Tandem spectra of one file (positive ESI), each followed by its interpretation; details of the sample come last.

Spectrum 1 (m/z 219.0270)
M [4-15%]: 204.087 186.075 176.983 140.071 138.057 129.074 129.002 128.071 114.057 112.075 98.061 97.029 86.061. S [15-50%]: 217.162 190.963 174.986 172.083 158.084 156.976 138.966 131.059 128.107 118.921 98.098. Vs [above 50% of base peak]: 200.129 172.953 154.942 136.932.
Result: Reads as inorganic or metal-containing ion. A better scan would help confirm this. RT = 0.3 min

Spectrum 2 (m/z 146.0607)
W [below 4%]: 122.021 105.045 91.056 80.994 75.024 62.985. M [4-15%]: 144.078 143.073 117.057 115.055 104.008 101.039 [C8H5+] 84.962 79.000 77.038 [C6H5+]. S [15-50%]: 146.061 [C9H8NO+ precursor] 129.051. Vs [above 50% of base peak]: 128.050 [C9H6N+].
Result: Ion formula C9H8NO+; adduct and structure open. Class: Isoquinolines and derivatives. A better scan would help confirm this. RT = 1.5 min

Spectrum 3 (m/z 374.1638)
W [below 4%]: 358.150 338.142 [C17H24NO4S+] 329.167 320.129 292.150 228.105 204.065 188.077 181.069 [C10H13OS+] 163.059 [C10H11S+] 154.086 [C8H12NO2+] 149.042 [C9H9S+] 144.103 [C7H14NO2+] 130.087 121.065 112.077 [C6H10NO+] 105.072 [C8H9+] 101.060 [C5H9O2+]. M [4-15%]: 357.155 328.160 [C16H26NO4S+] 206.086 [C8H16NO3S+] 193.070 [C11H13OS+] 175.059 [C11H11S+] 169.086 [C9H13O3+] 151.076 [C9H11O2+] 133.064. S [15-50%]: 356.153 [C17H26NO5S+]. Vs [above 50% of base peak]: 374.164 [C17H28NO6S+ precursor].
Result: Likely formula C17H27NO6S ([M+H]+, ion C17H28NO6S+). RT = 2.4 min

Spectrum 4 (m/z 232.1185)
M [4-15%]: 214.108 [C10H16NO4+] 198.113 196.063 187.115 184.130 166.087 [C9H12NO2+] 160.097 [C7H14NO3+] 150.091 138.089 136.063 [C4H10NO4+] 125.071 122.098 [C8H12N+] 122.062 [C7H8NO+] 116.073 [C5H10NO2+] 114.092 [C6H12NO+] 112.039 [C5H6NO2+] 96.081 [C6H10N+] 94.069 87.034 86.099 84.082 [C5H10N+]. S [15-50%]: 230.141 216.125 156.104 137.047 131.058. Vs [above 50% of base peak]: 186.113 [C9H16NO3+] 168.103 [C9H14NO2+].
Result: [M+H]+ of C10H17NO5; best candidate, uncertain: CC(C)C(C(=O)O)N1CC(O)CC1C(=O)O. A better scan would help confirm this. RT = 0.3 min.
Candidates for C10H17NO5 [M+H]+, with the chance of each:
  CC(C)C(C(=O)O)N1CC(O)CC1C(=O)O, p=0.52
  O=C(O)C1CCCN2C(CO)C(O)C(O)C12, p=0.04
  O=C(O)CCCCN1CC(=O)C(O)C1CO, p=0.03
  other, p=0.41

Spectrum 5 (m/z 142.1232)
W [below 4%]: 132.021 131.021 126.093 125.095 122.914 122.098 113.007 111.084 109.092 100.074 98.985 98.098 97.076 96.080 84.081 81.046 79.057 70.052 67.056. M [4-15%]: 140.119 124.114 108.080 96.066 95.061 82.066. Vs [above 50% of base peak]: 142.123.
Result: Ion formula C8H16NO+; adduct and structure open. A better scan would help confirm this. RT = 0.3 min

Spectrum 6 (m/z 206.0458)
W [below 4%]: 161.036 123.079. M [4-15%]: 179.054 105.034 [C7H5O+] 84.961 79.056. S [15-50%]: 160.041 [C9H6NO2+] 132.046 [C8H6NO+]. Vs [above 50% of base peak]: 178.050 [C9H8NO3+].
Result: [M+H]+ of C10H7NO4; best candidate, uncertain: xanthurenic acid, O=C(O)c1cc(O)c2cccc(O)c2n1. Class: Quinolines and derivatives. RT = 0.9 min.
Candidates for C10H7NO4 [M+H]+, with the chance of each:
  xanthurenic acid, O=C(O)c1cc(O)c2cccc(O)c2n1, p=0.66
  6-hydroxykynurenic acid, O=C(O)c1cc(=O)c2cc(O)ccc2[nH]1, p=0.04
  other, p=0.30

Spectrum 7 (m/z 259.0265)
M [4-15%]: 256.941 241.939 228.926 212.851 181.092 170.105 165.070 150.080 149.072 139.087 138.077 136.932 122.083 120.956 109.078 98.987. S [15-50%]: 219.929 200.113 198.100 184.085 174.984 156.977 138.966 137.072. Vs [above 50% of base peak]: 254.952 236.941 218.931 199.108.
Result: Reads as metal adduct ion. A better scan would help confirm this. RT = 0.2 min

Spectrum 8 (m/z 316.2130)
W [below 4%]: 259.075 135.095 131.007. M [4-15%]: 316.213 [C16H30NO5+ precursor] 301.112 283.107 270.082 255.121 184.168 169.069 161.061 [C10H9O2+] 149.061 [C9H9O2+] 147.065 123.043 115.040 [C5H7O3+] 84.083 81.072. S [15-50%]: 128.108 [C7H14NO+] 123.117 [C9H15+]. Vs [above 50% of base peak]: 102.092 [C5H12NO+].
Result: Likely formula C16H29NO5 ([M+H]+, ion C16H30NO5+). A better scan would help confirm this. RT = 2.6 min.
Candidates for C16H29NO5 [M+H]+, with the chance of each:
  COC(=O)CCC(=O)OCCN1C(C)(C)CC(O)CC1(C)C, p=0.17
  COC(=O)CCC(=O)OC1CC(C)(C)N(CCO)C(C)(C)C1 (in silico), p=0.04
  other, p=0.79

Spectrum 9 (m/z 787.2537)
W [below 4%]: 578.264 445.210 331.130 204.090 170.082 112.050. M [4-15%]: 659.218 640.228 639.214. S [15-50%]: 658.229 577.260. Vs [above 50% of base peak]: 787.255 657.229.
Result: Best ion formula, uncertain: C31H44N6O16P+. RT = 2.7 min

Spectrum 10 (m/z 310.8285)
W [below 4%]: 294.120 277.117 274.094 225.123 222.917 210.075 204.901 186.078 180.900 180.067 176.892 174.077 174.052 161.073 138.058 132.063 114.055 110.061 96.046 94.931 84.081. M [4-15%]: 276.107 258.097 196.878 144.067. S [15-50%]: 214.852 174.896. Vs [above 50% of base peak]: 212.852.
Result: Reads as inorganic or metal-containing ion. RT = 0.2 min

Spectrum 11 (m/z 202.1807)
M [4-15%]: 179.992 178.970 173.128 168.102 161.982 148.962 142.085 137.071 136.931 124.075 123.118 [C9H15+] 120.954 118.087 [C5H12NO2+] 114.093 [C6H12NO+] 109.076 102.945 100.077 [C5H10NO+] 87.034 85.066 [C5H9O+] 81.072. S [15-50%]: 202.180 [C11H24NO2+ precursor] 186.113 174.985 156.975 138.965 126.093 84.082 [C5H10N+]. Vs [above 50% of base peak]: 102.092 [C5H12NO+].
Result: [M+H]+ of C11H23NO2; best candidate, uncertain: 4-Hydroxy-1-(2-hydroxyethyl)-2,2,6,6-tetramethylpiperidine, CC1(C)CC(O)CC(C)(C)N1CCO. RT = 0.3 min.
Candidates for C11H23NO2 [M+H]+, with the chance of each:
  4-Hydroxy-1-(2-hydroxyethyl)-2,2,6,6-tetramethylpiperidine, CC1(C)CC(O)CC(C)(C)N1CCO, p=0.50
  1-(2-hydroxyethyl)-2,2,5,5-tetramethylpiperidin-4-ol, CC1(C)CN(CCO)C(C)(C)CC1O, p=0.03
  other, p=0.47

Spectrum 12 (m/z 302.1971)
M [4-15%]: 302.196 [C15H28NO5+ precursor] 286.111 234.110 209.119 [C12H17O3+] 137.074 128.109 [C7H14NO+] 112.053 107.052 84.080 [C5H10N+]. S [15-50%]: 123.117 [C9H15+] 81.071 [C6H9+]. Vs [above 50% of base peak]: 102.093 [C5H12NO+].
Result: [M+H]+ of C15H27NO5; best candidate, uncertain: CC1(C)CC(OC(=O)CCC(=O)O)CC(C)(C)N1CCO. RT = 0.9 min.
Candidates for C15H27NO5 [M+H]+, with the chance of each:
  CC1(C)CC(OC(=O)CCC(=O)O)CC(C)(C)N1CCO, p=0.63
  CC1(C)CC(O)CC(C)(C)N1CCOC(=O)CCC(=O)O, p=0.05
  CCON1C(C)(C)CC(OC(=O)CCC(=O)O)CC1(C)C, p=0.04
  CC(O)N1C(C)(C)CC(OC(=O)CCC(=O)O)CC1(C)C, p=0.03
  other, p=0.25

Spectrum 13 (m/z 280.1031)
M [4-15%]: 262.094 [C10H16NO7+] 244.079 156.066 [C7H10NO3+] 152.072 [C8H10NO2+] 144.066 [C6H10NO3+] 138.055 [C7H8NO2+] 127.040 [C6H7O3+] 85.030 [C4H5O2+] 84.046 [C4H6NO+]. S [15-50%]: 262.130 244.119 216.088 [C9H14NO5+] 198.112 198.078 [C9H12NO4+] 196.098 180.067 [C9H10NO3+] 162.055 [C9H8NO2+] 161.068 150.092 [C9H12NO+] 134.061 [C8H8NO+] 131.059 126.054 [C6H8NO2+] 114.056 [C5H8NO2+] 98.985 97.029 [C5H5O2+] 87.032 84.082 [C5H10N+]. Vs [above 50% of base peak]: 216.124.
Result: Likely formula C10H17NO8 ([M+H]+, ion C10H18NO8+). RT = 0.3 min

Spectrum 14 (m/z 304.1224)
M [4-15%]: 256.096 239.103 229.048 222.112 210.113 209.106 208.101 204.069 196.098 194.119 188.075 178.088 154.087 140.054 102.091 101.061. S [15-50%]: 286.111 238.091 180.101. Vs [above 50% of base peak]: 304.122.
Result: Candidate ion formulas, none certain: C13H22NO5S+ 0.80. The first would be C13H21NO5S as [M+H]+. If C13H22NO5S+: fragments: 286.111 C13H20NO4S+, 238.091 C12H16NO2S+, 222.112 C12H16NO3+, 210.113 C11H16NO3+, 208.101 C8H18NO3S+, 204.069 C8H14NO3S+, 196.098 C10H14NO3+, 194.119 C11H16NO2+, 188.075 C8H14NO2S+, 178.088 C10H12NO2+, 154.087 C8H12NO2+, 140.054 C7H10NS+, 102.091 C5H12NO+, 101.061 C5H9O2+. RT = 1.4 min

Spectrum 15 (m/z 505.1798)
W [below 4%]: 453.240 313.092 297.061 287.045 275.075 246.132 187.110 85.030. M [4-15%]: 252.107 233.161 232.156 159.030 153.045 138.048. S [15-50%]: 136.062. Vs [above 50% of base peak]: 137.047 [C5H5N4O+].
Result: Best ion formula, uncertain: C20H25N8O8+. Class: Purine nucleosides. RT = 0.5 min.
Candidates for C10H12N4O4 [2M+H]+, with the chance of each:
  Deoxyinosine, O=c1[nH]cnc2c1ncn2C1CC(O)C(CO)O1, p=0.30
  other, p=0.70

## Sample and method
Organism or sample type: Ceratotherium simum simum
Instrument: maXis
Study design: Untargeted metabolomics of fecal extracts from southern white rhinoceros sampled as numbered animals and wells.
Extract: methanol
Material: feces
Method: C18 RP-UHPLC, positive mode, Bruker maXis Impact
Study: SD Zoo - TheWilds - Maxis
